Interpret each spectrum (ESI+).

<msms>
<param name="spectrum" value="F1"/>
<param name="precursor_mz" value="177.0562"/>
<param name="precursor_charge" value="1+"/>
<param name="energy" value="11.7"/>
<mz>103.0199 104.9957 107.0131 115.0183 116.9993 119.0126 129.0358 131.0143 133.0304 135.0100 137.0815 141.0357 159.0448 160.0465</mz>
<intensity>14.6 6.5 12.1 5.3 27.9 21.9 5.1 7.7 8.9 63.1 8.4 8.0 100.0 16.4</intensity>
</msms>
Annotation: Probably not a sample metabolite as such: aluminium adduct ion, AlC5H12NO4+. Estimated probability 0.73. Eluted at 23 s.

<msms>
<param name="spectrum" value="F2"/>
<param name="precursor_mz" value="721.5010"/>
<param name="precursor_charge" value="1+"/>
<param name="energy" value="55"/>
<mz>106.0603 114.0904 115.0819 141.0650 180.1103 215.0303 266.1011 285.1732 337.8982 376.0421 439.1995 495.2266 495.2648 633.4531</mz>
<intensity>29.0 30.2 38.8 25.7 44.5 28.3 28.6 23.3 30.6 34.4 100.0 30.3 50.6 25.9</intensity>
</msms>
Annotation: Small ions: 141.0650 C6H9N2O2+, 114.0904 C6H12NO+. Eluted at 26 s.

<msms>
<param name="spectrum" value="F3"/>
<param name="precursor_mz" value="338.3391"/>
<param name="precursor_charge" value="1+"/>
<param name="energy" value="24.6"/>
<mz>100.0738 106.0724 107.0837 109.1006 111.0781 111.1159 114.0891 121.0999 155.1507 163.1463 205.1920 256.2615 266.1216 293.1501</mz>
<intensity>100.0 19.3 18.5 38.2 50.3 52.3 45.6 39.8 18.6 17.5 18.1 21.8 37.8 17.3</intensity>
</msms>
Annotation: Composition C22H44NO+; not identified further. A better scan would help confirm this. Some main peaks are unassigned, so the spectrum may be mixed. Eluted at 26 s.

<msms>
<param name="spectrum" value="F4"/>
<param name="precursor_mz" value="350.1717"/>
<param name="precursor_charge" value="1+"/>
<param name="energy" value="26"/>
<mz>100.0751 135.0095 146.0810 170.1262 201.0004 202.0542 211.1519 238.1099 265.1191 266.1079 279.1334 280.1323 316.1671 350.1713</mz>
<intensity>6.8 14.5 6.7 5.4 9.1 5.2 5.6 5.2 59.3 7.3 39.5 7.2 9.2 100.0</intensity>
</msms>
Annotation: Small ions: 100.0751 C5H10NO+. Eluted at 26 s.

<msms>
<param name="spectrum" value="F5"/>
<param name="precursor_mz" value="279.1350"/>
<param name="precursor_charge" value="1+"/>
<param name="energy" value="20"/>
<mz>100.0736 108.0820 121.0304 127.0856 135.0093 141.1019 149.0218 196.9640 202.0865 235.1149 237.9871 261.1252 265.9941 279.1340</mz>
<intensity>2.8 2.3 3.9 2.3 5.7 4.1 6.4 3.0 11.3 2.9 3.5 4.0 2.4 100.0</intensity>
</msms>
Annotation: Mass differences fit H2O to 261.1252. Small ions: 127.0856 C6H11N2O+. Eluted at 27 s.

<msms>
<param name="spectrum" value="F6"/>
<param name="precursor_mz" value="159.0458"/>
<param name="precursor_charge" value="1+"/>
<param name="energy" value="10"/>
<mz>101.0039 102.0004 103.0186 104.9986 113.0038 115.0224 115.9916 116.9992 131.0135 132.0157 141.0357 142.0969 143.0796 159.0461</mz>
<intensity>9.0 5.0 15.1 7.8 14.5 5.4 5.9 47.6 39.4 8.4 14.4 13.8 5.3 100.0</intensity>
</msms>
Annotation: Mass differences fit H2O to 141.0357, C2H4 to 131.0135, C3H6 to 116.9992, C2H6O to 113.0038. Eluted at 29 s.

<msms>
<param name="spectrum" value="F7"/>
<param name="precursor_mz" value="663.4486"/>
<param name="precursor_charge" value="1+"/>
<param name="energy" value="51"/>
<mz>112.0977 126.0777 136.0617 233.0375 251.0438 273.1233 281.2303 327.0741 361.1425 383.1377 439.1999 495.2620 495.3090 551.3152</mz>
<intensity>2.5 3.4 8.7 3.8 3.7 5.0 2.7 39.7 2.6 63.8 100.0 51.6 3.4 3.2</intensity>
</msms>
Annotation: [M+H]+ of C42H63O4P; probably Tris(2,4-di-tert-butylphenyl)phosphate, CC(C)(C)c1ccc(OP(=O)(Oc2ccc(C(C)(C)C)cc2C(C)(C)C)Oc2ccc(C(C)(C)C)cc2C(C)(C)C)c(C(C)(C)C)c1 or a near isomer. Class: Organic phosphoric acids and derivatives. Estimated probability 0.79. Eluted at 29 s.
Peaks:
  495.2620 = C30H40O4P+
  439.1999 = C26H32O4P+
  383.1377 = C22H24O4P+
  327.0741 = C18H16O4P+
  273.1233 = C13H22O4P+
Ranked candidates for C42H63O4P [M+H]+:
  Tris(2,4-di-tert-butylphenyl)phosphate, CC(C)(C)c1ccc(OP(=O)(Oc2ccc(C(C)(C)C)cc2C(C)(C)C)Oc2ccc(C(C)(C)C)cc2C(C)(C)C)c(C(C)(C)C)c1, p=0.41
  tris(3,5-ditert-butylphenyl) phosphate, CC(C)(C)c1cc(OP(=O)(Oc2cc(C(C)(C)C)cc(C(C)(C)C)c2)Oc2cc(C(C)(C)C)cc(C(C)(C)C)c2)cc(C(C)(C)C)c1, p=0.03
  not listed, p=0.56

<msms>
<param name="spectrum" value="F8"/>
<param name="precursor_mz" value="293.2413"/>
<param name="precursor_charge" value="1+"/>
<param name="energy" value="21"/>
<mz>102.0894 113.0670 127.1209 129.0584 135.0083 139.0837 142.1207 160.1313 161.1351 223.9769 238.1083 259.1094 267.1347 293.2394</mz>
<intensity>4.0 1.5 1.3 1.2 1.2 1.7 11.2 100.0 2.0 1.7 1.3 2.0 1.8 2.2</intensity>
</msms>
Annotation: [M+H]+ of C14H32N2O4; best candidate, uncertain: Edetol, CC(O)CN(CCN(CC(C)O)CC(C)O)CC(C)O. The call may need more than this one scan. Estimated probability 0.62. Eluted at 29 s.
Peaks:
  293.2394 = precursor
  160.1313 = C8H18NO2+
  142.1207 = C8H16NO+
Ranked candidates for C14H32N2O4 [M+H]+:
  Edetol, CC(O)CN(CCN(CC(C)O)CC(C)O)CC(C)O, p=0.62
  not listed, p=0.38

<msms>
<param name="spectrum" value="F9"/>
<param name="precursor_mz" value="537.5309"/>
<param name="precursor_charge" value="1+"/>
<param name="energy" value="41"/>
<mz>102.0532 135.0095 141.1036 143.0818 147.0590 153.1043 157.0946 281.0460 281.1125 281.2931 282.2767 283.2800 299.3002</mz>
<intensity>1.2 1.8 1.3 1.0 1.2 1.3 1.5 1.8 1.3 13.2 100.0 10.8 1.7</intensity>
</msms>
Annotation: Tentatively N-[2-(hexadecanoylamino)ethyl]hexadecanamide, CCCCCCCCCCCCCCCC(=O)NCCNC(=O)CCCCCCCCCCCCCCC or a related isomer (C34H68N2O2, [M+H]+). Class: Fatty Acyls. Estimated probability 0.67. Eluted at 30 s.
Peaks:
  282.2767 = C18H36NO+
  281.2931 = C18H37N2+
Ranked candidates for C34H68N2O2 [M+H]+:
  N-[2-(hexadecanoylamino)ethyl]hexadecanamide, CCCCCCCCCCCCCCCC(=O)NCCNC(=O)CCCCCCCCCCCCCCC, p=0.67
  not listed, p=0.33

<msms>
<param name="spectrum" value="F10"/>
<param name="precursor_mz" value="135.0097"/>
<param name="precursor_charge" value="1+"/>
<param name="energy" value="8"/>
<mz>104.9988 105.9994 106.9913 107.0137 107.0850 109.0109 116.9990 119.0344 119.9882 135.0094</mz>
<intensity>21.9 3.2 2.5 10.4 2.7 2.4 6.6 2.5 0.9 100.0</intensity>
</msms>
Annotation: Mass differences fit H2O to 116.9990, CO to 107.0137, CH2O to 104.9988. Eluted at 30 s.

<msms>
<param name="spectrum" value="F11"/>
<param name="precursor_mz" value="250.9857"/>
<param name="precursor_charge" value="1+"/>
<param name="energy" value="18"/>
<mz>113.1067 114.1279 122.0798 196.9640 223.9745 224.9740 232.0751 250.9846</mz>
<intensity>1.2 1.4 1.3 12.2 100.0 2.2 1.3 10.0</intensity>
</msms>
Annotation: Likely inorganic or metal-containing ion. A better scan would help confirm this. Estimated probability 0.78. Eluted at 30 s.

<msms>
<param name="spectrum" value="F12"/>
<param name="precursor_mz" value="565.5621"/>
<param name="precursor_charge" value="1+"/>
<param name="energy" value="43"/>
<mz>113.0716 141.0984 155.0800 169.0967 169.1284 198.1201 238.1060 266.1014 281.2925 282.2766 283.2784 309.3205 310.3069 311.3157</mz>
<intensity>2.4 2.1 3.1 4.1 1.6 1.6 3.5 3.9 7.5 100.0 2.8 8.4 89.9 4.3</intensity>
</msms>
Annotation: [M+H]+ of C36H72N2O2; probably N-[2-(hexadecanoylamino)ethyl]octadecanamide, CCCCCCCCCCCCCCCCCC(=O)NCCNC(=O)CCCCCCCCCCCCCCC or a near isomer. Estimated probability 0.72. Eluted at 30 s.
Peaks:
  310.3069 = C20H40NO+
  282.2766 = C18H36NO+
  281.2925 = C18H37N2+
Ranked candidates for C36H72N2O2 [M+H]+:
  N-[2-(hexadecanoylamino)ethyl]octadecanamide, CCCCCCCCCCCCCCCCCC(=O)NCCNC(=O)CCCCCCCCCCCCCCC, p=0.72
  not listed, p=0.28

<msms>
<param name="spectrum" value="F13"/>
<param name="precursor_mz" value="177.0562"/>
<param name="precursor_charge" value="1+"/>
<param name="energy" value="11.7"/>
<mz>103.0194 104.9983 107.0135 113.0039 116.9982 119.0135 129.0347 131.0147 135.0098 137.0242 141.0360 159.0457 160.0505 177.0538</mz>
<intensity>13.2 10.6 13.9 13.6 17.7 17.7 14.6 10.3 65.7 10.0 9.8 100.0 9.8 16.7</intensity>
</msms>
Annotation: Probably not a sample metabolite as such: aluminium adduct ion, AlC5H12NO4+. Estimated probability 0.73. Eluted at 30 s.

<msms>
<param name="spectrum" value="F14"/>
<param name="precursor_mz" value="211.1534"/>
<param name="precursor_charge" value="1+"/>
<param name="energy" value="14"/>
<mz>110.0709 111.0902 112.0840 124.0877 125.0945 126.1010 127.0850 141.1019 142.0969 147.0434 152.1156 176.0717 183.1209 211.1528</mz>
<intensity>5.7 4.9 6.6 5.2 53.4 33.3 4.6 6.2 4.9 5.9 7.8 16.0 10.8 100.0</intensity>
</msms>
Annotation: Mass differences fit C2H4 to 183.1209. Small ions: 126.1010 C6H12N3+, 111.0902 C6H11N2+. Candidate ion formulas, none certain: C10H19N4O+ (35% of fragment height). Eluted at 35 s.

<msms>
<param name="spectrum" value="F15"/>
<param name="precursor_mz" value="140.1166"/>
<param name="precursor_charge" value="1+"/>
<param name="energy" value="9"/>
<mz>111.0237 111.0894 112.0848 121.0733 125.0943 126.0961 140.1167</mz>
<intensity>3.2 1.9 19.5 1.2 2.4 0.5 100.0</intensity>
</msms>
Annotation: Best ion formula, uncertain: C7H14N3+. A better scan would help confirm this. Eluted at 35 s.

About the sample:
Organism or sample type: Homo sapiens
Acquired on: Agilent 6550 QTOF
Material: follicular fluid
Method: HILIC positive mode
Sample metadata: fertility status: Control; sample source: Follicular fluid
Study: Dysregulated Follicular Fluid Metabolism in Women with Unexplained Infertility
